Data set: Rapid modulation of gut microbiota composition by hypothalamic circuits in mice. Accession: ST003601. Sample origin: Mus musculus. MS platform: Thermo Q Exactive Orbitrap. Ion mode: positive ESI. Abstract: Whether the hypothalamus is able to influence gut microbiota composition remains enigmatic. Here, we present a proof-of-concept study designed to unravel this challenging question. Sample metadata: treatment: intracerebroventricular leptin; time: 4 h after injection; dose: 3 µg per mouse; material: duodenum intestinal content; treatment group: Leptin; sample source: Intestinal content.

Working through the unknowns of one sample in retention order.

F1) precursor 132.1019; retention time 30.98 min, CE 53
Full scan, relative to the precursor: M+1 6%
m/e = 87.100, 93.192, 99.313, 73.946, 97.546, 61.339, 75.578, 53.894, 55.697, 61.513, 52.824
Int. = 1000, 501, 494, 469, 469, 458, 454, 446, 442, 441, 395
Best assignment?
Composition C6H14NO2+; not identified further. Much of the strong signal is not assigned to this ion.

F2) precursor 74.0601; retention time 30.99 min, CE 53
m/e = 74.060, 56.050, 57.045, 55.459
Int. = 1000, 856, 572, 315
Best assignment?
Likely formula C3H7NO ([M+H]+, ion C3H8NO+). The spectrum may be mixed.

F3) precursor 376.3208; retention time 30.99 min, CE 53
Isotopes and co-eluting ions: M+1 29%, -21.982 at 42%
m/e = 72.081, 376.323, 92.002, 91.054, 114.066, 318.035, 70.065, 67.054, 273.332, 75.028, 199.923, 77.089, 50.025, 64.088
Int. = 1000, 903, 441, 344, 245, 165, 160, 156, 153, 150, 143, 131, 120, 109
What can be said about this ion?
Likely formula C24H41NO2 ([M+H]+, ion C24H42NO2+). This scan alone may not settle the call.
Structure candidates for C24H41NO2 [M+H]+, most likely first: CCCCCC=CCC=CCC=CCC=CCCCC(=O)OCCN(C)C: 0.44; CCCCCCC#CC1CCCC1CC=CCCCC(=O)OCCN(C)C: 0.13; N-(4-hydroxybutyl)icosa-5,8,11,14-tetraenamide, CCCCCC=CCC=CCC=CCC=CCCCC(=O)NCCCCO: 0.06; something else: 0.37
Assigned peaks: 376.323 C24H42NO2+ (precursor); 91.054 C7H7+; 72.081 C4H10N+; 70.065 C4H8N+; 67.054 C5H7+

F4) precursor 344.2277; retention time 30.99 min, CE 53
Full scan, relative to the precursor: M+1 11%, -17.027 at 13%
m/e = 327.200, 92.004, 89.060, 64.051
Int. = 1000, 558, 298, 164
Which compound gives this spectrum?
Composition C14H34NO8+; not identified further. This scan alone may not settle the call.

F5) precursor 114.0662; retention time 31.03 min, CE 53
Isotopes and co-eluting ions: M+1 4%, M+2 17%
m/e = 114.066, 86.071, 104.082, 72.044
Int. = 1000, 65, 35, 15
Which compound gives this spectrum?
[M+H]+ of C4H7N3O, probably Creatinine, CN1CC(=O)NC1=N.
Structure candidates, most likely first: Creatinine, CN1CC(=O)NC1=N as [M+H]+: 0.71; Creatine, CN(CC(=O)O)C(=N)N as [M+H-H2O]+: 0.05; something else: 0.24
Assigned peaks: 114.066 C4H8N3O+ (precursor); 86.071 C3H8N3+ loss of CO; 72.044 C3H6NO+ loss of CH2N2

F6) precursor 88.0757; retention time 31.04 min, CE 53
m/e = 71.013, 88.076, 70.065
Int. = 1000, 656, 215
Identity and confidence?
Composition C4H10NO+; not identified further. This scan alone may not settle the call. The spectrum may be mixed.

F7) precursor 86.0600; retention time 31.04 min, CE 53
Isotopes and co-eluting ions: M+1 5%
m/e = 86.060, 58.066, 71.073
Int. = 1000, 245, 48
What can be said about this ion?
Likely formula C4H7NO ([M+H]+, ion C4H8NO+). This scan alone may not settle the call.
Structure candidates, most likely first: 2-Pyrrolidinone, OC1=NCCC1 as [M+H]+: 0.13; 1,1-dimethylaziridin-1-ium-2-one, C[N+]1(C)CC1=O as [M]+: 0.05; 1-(aziridin-1-yl)ethanone, CC(=O)N1CC1 as [M+H]+: 0.04; Methacrylamide, C=C(C)C(N)=O as [M+H]+: 0.03; 1,3-dimethylaziridin-2-one, CC1C(=O)N1C as [M+H]+: 0.03; something else: 0.72
Assigned peaks: 86.060 C4H8NO+ (precursor); 58.066 C3H8N+ loss of CO

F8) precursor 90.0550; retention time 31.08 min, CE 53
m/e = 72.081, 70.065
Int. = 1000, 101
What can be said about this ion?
Composition C3H8NO2+; not identified further. Much of the strong signal is not assigned to this ion. The spectrum may be mixed.
